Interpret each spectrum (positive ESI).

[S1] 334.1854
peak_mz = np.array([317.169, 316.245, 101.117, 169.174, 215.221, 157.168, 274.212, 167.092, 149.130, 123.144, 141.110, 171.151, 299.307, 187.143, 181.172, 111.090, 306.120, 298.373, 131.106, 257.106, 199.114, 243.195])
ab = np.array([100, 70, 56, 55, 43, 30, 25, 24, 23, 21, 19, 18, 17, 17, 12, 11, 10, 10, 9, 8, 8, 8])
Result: The ion is C15H28NO7+. A better scan would help confirm this. RT 526 s.

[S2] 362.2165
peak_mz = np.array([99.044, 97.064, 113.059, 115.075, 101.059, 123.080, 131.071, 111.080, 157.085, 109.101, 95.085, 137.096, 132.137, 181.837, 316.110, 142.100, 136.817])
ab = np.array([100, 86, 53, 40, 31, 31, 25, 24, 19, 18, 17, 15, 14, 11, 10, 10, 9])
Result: Likely formula C17H28O7 ([M+NH4]+, ion C17H32NO7+). RT 526 s.
Peak formulas, by exact mass: 95.085 C7H11+; 97.064 C6H9O+; 99.044 C5H7O2+; 101.059 C5H9O2+; 109.101 C8H13+; 111.080 C7H11O+; 113.059 C6H9O2+; 115.075 C6H11O2+; 123.080 C8H11O+; 131.071 C6H11O3+; 137.096 C9H13O+; 157.085 C8H13O3+

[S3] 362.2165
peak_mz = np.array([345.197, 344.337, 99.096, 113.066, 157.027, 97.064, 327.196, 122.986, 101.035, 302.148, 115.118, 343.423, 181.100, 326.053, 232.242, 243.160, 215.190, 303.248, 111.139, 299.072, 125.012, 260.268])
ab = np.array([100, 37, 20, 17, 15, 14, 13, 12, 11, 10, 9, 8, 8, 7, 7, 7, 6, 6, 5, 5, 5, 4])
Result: The ion is C17H32NO7+. A better scan would help confirm this. RT 526 s.

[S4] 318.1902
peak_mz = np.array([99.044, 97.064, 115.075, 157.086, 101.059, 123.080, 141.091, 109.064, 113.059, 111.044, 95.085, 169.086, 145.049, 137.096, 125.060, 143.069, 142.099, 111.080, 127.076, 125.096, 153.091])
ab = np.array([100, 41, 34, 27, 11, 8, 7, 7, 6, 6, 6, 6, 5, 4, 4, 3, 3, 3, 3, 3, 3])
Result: Likely formula C15H24O6 ([M+NH4]+, ion C15H28NO6+). RT 528 s.
Peak formulas, by exact mass: 95.085 C7H11+; 97.064 C6H9O+; 99.044 C5H7O2+; 101.059 C5H9O2+; 109.064 C7H9O+; 111.044 C6H7O2+; 113.059 C6H9O2+; 115.075 C6H11O2+; 123.080 C8H11O+; 125.060 C7H9O2+; 137.096 C9H13O+; 141.091 C8H13O2+; 145.049 C6H9O4+; 157.086 C8H13O3+; 169.086 C9H13O3+
Candidates for C15H24O6 [M+NH4]+, with the chance of each: CC=COC1C(C2COC(C)(C)O2)OC2OC(C)(C)OC21, p=0.11; something else, p=0.89

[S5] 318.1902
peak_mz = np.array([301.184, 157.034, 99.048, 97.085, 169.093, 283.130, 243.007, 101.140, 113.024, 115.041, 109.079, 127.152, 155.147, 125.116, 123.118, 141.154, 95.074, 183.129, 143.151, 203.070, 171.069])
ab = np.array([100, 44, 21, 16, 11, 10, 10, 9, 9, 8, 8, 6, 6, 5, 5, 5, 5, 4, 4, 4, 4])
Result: The ion is C15H28NO6+. A better scan would help confirm this. Some main peaks are unassigned, so the spectrum may be mixed. RT 529 s.

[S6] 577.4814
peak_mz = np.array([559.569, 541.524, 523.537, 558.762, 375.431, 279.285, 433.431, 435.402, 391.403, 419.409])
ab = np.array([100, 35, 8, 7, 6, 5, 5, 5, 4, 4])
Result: The ion is C36H65O5+. A better scan would help confirm this. Some main peaks are unassigned, so the spectrum may be mixed. RT 530 s.

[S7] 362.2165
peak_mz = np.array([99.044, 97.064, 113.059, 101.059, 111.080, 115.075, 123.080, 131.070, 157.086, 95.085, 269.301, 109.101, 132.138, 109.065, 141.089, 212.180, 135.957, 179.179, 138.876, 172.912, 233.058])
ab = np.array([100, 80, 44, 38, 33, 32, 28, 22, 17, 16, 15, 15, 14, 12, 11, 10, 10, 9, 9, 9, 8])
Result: Likely formula C17H28O7 ([M+NH4]+, ion C17H32NO7+). RT 539 s.
Peak formulas, by exact mass: 95.085 C7H11+; 97.064 C6H9O+; 99.044 C5H7O2+; 101.059 C5H9O2+; 109.065 C7H9O+; 109.101 C8H13+; 111.080 C7H11O+; 113.059 C6H9O2+; 115.075 C6H11O2+; 123.080 C8H11O+; 131.070 C6H11O3+; 157.086 C8H13O3+; 179.179 C13H23+

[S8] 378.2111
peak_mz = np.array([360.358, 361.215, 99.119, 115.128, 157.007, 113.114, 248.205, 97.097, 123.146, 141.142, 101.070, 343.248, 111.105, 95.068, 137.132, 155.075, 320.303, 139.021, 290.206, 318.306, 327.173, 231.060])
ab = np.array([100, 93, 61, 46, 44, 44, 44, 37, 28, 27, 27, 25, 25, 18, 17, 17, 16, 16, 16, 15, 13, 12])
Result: Fragments with one fitting formula: 137.132 C10H17+, 101.070 C4H9N2O+. No formula scored well. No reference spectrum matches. RT 548 s.

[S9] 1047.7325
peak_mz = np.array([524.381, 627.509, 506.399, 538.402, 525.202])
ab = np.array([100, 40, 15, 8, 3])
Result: The ion is C52H109N2O14P2+. A better scan would help confirm this. Some main peaks are unassigned, so the spectrum may be mixed. RT 549 s.

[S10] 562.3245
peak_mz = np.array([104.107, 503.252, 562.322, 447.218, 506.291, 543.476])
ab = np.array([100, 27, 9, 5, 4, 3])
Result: A weak lead: LPC 18:0, C26H54NO7P, [M+K]+. RT 553 s.
Peak formulas, by exact mass: 104.107 C5H14NO+; 503.252 C23H45KO7P+ (C3H9N lost); 562.322 precursor

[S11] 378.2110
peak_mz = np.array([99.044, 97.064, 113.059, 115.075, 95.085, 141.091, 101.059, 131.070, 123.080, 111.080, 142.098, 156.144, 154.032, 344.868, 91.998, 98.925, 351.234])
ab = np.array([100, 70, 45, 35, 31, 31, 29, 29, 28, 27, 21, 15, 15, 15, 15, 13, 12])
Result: Tentative composition C17H32NO8+. This spectrum alone may not be enough to confirm it. RT 556 s.
Peak formulas, by exact mass: 95.085 C7H11+; 97.064 C6H9O+; 99.044 C5H7O2+; 101.059 C5H9O2+; 111.080 C7H11O+; 113.059 C6H9O2+; 115.075 C6H11O2+; 123.080 C8H11O+; 131.070 C6H11O3+; 141.091 C8H13O2+

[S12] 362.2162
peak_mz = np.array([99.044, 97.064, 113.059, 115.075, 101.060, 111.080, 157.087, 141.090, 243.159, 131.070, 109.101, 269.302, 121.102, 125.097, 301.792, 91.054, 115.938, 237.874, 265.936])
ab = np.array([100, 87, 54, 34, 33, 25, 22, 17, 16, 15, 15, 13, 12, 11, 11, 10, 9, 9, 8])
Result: Likely formula C17H28O7 ([M+NH4]+, ion C17H32NO7+). RT 559 s.
Peak formulas, by exact mass: 91.054 C7H7+; 97.064 C6H9O+; 99.044 C5H7O2+; 101.060 C5H9O2+; 109.101 C8H13+; 111.080 C7H11O+; 113.059 C6H9O2+; 115.075 C6H11O2+; 121.102 C9H13+; 131.070 C6H11O3+; 141.090 C8H13O2+; 243.159 C13H23O4+

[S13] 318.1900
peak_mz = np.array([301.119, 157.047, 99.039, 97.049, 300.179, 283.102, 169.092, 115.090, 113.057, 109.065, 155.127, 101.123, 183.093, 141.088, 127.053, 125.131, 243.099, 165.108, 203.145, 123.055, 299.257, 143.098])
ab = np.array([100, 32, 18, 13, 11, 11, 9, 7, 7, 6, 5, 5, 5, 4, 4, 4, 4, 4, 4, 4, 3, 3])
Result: The ion is C15H28NO6+. A better scan would help confirm this. Some main peaks are unassigned, so the spectrum may be mixed. RT 563 s.

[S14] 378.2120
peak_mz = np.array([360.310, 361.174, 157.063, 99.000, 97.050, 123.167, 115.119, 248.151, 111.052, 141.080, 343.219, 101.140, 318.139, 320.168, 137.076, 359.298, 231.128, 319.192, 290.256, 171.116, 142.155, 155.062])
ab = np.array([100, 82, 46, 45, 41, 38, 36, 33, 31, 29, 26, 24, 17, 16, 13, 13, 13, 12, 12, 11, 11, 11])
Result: Fragments with one fitting formula: 171.116 C13H15+, 97.050 C3H5N4+. No formula scored well. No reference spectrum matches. RT 567 s.

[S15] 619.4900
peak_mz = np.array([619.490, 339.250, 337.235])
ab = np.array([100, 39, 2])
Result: Tentative composition C36H68NaO6+. RT 567 s.
Peak formulas, by exact mass: 337.235 C18H34NaO4+; 339.250 C18H36NaO4+; 619.490 precursor

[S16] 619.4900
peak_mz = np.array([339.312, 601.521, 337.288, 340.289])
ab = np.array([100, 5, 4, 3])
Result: Tentative composition C36H68NaO6+. A better scan would help confirm this. RT 568 s.

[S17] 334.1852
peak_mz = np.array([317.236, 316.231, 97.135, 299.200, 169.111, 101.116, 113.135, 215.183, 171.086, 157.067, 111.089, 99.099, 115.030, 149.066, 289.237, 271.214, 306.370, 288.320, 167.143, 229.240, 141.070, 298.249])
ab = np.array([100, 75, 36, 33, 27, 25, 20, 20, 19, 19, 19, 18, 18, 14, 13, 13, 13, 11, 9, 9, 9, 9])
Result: Fragments with one fitting formula: 167.143 C11H19O+, 141.070 C11H9+. No formula scored well. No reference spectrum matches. RT 570 s.

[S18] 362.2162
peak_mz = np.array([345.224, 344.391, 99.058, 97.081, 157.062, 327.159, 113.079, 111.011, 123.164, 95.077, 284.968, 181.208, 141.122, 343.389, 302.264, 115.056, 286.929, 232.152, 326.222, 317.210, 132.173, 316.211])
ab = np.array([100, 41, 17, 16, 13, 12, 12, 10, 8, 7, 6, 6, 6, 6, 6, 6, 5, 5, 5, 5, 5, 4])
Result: The ion is C17H32NO7+. A better scan would help confirm this. RT 571 s.

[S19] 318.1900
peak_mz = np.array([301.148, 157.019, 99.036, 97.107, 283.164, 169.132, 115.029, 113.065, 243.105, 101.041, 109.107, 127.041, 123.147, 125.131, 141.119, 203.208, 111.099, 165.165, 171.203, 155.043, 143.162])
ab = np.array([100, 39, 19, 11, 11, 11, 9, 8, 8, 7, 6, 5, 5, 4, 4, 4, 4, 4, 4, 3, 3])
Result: The ion is C15H28NO6+. A better scan would help confirm this. Some main peaks are unassigned, so the spectrum may be mixed. RT 575 s.

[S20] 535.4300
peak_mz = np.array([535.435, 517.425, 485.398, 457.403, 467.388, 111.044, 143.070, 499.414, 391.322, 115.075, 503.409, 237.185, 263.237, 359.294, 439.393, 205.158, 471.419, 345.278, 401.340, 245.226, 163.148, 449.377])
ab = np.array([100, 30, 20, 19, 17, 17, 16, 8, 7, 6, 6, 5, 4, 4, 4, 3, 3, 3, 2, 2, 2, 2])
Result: Fragments with one fitting formula: 163.148 C12H19+, 143.070 C7H11O3+, 115.075 C6H11O2+, 111.044 C6H7O2+. No formula scored well. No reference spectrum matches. RT 575 s.

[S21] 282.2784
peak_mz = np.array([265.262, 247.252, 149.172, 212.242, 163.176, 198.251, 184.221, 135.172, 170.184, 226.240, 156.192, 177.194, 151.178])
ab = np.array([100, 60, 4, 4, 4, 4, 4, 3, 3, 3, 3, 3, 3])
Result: Tentative composition C18H36NO+. Some main peaks are unassigned, so the spectrum may be mixed. RT 577 s.

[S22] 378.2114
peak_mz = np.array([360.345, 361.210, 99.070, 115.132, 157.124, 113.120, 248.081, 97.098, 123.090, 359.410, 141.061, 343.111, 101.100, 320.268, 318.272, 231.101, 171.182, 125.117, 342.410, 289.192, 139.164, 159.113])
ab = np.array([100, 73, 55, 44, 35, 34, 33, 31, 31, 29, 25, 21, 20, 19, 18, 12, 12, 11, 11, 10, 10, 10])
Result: Tentative composition C17H32NO8+. A better scan would help confirm this. RT 580 s.

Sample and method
Organism or sample type: Homo sapiens
Mass spectrometer: LTQ Velos ETD
Run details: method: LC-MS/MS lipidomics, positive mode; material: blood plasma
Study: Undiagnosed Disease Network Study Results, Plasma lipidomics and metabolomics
